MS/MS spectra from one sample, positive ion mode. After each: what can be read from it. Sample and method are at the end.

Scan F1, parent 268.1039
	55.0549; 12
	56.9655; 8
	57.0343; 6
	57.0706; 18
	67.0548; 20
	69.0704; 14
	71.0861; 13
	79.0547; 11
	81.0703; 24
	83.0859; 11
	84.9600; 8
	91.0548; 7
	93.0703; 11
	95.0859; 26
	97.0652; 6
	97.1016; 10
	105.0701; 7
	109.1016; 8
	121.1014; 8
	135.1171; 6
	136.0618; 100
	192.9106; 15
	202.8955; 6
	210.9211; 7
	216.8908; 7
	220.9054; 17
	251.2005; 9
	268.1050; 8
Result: Tentatively Adenosine, Nc1ncnc2c1ncn2C1OC(CO)C(O)C1O or a related isomer (C10H13N5O4, [M+H]+). It comes off at 26 s.
Fragment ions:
- 268.1050: precursor
- 136.0618: C5H6N5+
- 97.1016: C7H13+
- 97.0652: C6H9O+
- 95.0859: C7H11+
- 93.0703: C7H9+
- 91.0548: C7H7+
- 83.0859: C6H11+
- 81.0703: C6H9+
- 79.0547: C6H7+
- 71.0861: C5H11+
- 69.0704: C5H9+
- 67.0548: C5H7+
- 57.0706: C4H9+
- 57.0343: C3H5O+
- 55.0549: C4H7+

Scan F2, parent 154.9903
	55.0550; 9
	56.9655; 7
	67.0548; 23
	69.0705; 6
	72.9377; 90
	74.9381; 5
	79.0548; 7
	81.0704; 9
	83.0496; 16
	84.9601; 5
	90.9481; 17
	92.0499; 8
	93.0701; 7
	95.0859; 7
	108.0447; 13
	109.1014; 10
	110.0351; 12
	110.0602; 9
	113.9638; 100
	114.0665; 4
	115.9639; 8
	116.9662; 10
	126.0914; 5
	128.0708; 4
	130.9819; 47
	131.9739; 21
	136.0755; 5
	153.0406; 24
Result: Probably not a sample metabolite as such: iron adduct ion, FeC4H7N2O+. It comes off at 27 s.

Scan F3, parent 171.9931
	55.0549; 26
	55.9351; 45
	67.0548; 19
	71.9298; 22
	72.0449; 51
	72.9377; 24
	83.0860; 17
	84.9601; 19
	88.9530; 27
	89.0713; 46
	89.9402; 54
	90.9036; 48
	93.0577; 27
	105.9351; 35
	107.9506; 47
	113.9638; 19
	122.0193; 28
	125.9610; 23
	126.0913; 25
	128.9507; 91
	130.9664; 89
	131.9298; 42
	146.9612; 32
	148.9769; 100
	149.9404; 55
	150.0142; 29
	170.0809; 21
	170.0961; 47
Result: Probably not a sample metabolite as such: iron adduct ion, FeC4H8N2O2+. It comes off at 27 s.

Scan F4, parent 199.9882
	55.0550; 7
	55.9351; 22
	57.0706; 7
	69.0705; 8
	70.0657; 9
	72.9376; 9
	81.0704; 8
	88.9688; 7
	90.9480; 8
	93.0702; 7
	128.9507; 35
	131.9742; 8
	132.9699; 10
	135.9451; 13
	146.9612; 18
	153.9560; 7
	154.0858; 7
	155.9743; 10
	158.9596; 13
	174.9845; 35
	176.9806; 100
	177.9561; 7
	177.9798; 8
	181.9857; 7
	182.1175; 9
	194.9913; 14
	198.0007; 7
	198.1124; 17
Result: Reads as inorganic or metal-containing ion. This scan alone may not settle the call. It comes off at 27 s.

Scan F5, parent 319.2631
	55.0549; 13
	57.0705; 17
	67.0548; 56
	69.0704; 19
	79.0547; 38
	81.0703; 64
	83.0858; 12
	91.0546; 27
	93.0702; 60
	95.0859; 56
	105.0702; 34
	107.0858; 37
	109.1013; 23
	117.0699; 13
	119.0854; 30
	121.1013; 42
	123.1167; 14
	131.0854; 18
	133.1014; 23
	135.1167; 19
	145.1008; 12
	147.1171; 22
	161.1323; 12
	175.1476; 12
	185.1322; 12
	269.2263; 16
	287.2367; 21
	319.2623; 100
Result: A weak lead: FA 20:3;O methyl ester, C21H36O3, [M+H-H2O]+. It comes off at 28 s.
Fragment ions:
- 319.2623: precursor
- 287.2367: C20H31O+
- 269.2263: C20H29+
- 175.1476: C13H19+
- 161.1323: C12H17+
- 147.1171: C11H15+
- 145.1008: C11H13+
- 135.1167: C10H15+
- 133.1014: C10H13+
- 131.0854: C10H11+
- 123.1167: C9H15+
- 121.1013: C9H13+
- 119.0854: C9H11+
- 117.0699: C9H9+
- 109.1013: C8H13+
- 107.0858: C8H11+
- 105.0702: C8H9+
- 95.0859: C7H11+
- 93.0702: C7H9+
- 91.0546: C7H7+
- 83.0858: C6H11+
- 81.0703: C6H9+
- 79.0547: C6H7+
- 69.0704: C5H9+
- 67.0548: C5H7+
- 57.0705: C4H9+
- 55.0549: C4H7+

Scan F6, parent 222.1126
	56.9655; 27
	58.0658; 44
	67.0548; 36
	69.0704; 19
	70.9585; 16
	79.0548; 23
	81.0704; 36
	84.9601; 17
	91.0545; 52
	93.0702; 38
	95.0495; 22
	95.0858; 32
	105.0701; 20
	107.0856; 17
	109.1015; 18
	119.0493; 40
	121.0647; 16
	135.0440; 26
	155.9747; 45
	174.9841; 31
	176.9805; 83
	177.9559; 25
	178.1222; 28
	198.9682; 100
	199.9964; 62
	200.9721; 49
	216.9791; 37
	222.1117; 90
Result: Best ion formula, uncertain: C12H16NO3+. This scan alone may not settle the call. It comes off at 28 s.

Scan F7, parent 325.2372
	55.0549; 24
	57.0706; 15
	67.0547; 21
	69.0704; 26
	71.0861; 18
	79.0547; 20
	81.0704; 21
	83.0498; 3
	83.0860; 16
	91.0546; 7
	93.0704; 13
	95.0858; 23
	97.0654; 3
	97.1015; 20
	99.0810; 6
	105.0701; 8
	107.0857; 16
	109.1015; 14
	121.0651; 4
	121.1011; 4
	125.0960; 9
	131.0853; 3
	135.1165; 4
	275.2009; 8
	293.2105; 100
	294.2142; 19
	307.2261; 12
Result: Ion formula C19H33O4+; adduct and structure open. It comes off at 28 s.
Fragment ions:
- 275.2009: C18H27O2+
- 125.0960: C8H13O+
- 121.1011: C9H13+
- 109.1015: C8H13+
- 107.0857: C8H11+
- 105.0701: C8H9+
- 99.0810: C6H11O+
- 97.1015: C7H13+
- 95.0858: C7H11+
- 93.0704: C7H9+
- 91.0546: C7H7+
- 83.0860: C6H11+
- 81.0704: C6H9+
- 79.0547: C6H7+
- 71.0861: C5H11+
- 69.0704: C5H9+
- 67.0547: C5H7+
- 57.0706: C4H9+
- 55.0549: C4H7+

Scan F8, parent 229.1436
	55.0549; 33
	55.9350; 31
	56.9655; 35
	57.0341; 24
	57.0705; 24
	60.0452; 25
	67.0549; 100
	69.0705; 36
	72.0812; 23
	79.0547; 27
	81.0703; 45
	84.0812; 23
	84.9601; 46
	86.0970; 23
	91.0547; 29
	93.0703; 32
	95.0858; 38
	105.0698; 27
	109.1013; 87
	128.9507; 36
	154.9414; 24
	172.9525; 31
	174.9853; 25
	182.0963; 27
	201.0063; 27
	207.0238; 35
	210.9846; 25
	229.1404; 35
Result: Low-mass fragments fit 109.1013 C8H13+, 95.0858 C7H11+, 93.0703 C7H9+, 86.0970 C5H12N+, 84.0812 C5H10N+, 81.0703 C6H9+, 79.0547 C6H7+, 72.0812 C4H10N+, 69.0705 C5H9+, 57.0341 C3H5O+. Possible markers: 86.0970 (leucine or isoleucine immonium), 84.0812 (lysine or pipecolate immonium). Formula: undetermined. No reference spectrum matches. It comes off at 29 s.

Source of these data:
Mass spectrometer: Q Exactive Plus
Method: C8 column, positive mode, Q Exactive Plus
Run type: pooled QC
Study: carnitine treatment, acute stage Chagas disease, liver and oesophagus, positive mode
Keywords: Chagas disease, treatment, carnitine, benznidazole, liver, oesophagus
